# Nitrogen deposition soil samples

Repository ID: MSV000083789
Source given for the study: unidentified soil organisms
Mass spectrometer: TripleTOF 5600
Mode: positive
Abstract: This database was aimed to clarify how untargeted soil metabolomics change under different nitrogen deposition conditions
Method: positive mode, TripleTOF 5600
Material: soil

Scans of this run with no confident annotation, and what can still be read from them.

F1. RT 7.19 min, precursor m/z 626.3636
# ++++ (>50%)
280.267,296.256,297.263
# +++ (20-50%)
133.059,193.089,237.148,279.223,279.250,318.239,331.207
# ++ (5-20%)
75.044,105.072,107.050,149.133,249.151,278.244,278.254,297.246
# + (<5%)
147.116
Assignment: Low-mass fragments fit 149.133 C11H17+, 75.044 C3H7O2+. No formula scored well. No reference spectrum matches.

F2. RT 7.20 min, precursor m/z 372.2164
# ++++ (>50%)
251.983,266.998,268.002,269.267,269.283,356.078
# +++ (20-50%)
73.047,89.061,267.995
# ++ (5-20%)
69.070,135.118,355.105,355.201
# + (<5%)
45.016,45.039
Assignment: Composition C22H30NO4+; not identified further. Another ion of the same compound would help confirm this. Some main peaks are unassigned, so the spectrum may be mixed.

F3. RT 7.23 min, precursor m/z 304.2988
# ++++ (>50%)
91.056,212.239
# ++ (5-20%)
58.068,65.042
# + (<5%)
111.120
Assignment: Candidate ion formulas, none certain: C21H38N+ (score 0.79, explains 72%). Under C21H38N+: assigned ions: 212.239 C14H30N+, 91.056 C7H7+. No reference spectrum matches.
